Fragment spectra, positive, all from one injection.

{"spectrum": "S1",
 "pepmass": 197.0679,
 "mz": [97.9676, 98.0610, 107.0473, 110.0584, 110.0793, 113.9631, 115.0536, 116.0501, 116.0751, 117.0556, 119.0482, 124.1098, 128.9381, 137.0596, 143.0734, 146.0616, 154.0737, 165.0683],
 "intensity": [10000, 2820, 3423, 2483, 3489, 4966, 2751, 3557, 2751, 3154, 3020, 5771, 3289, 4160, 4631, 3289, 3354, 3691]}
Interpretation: Tentative composition C10H10N2NaO+. Another ion of the same compound would help confirm this. Much of the strong signal is not assigned to this ion. tR 1.7 min.

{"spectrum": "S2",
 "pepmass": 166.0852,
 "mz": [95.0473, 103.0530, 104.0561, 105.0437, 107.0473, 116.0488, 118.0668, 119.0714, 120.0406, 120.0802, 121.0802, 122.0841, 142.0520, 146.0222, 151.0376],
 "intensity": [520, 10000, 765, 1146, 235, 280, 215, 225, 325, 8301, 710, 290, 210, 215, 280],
 "annotation": ["C6H7O+", "C8H7+", "", "", "", "", "", "", "", "C8H10N+", "", "", "", "", ""]}
Interpretation: Likely Phenylalanine, NC(Cc1ccccc1)C(=O)O or a close isomer (C9H11NO2, [M+H]+). Confidence 0.72. tR 2.7 min.
Possible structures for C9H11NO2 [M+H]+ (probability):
  Phenylalanine, NC(Cc1ccccc1)C(=O)O (0.45)
  none of these (0.55)

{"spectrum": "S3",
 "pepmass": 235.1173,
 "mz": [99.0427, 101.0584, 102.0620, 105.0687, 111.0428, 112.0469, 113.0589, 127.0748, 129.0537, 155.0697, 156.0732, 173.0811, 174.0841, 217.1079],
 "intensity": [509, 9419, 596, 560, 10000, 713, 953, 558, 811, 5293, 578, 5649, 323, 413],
 "annotation": ["C5H7O2+", "C5H9O2+", "", "C8H9+", "C6H7O2+", "", "C6H9O2+", "C7H11O2+", "C6H9O3+", "C8H11O3+", "", "C8H13O4+", "", "C10H17O5+"]}
Interpretation: Tentative composition C10H19O6+. A better scan would help confirm this. Confidence 0.51. tR 3.7 min.
Possible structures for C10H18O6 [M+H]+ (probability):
  6-[2-(2-hydroxyethoxy)ethoxy]-6-oxohexanoic acid, O=C(O)CCCCC(=O)OCCOCCO (0.24)
  bis(2-hydroxyethyl) hexanedioate, O=C(CCCCC(=O)OCCO)OCCO (0.08)
  none of these (0.68)

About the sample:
Organism: Photorhabdus or Xenorhabdus
Mass spectrometer: impact
Preparation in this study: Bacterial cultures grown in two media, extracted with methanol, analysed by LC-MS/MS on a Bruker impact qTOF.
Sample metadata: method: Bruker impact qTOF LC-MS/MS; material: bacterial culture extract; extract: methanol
Study: PhotoXeno Thai screen
Accession: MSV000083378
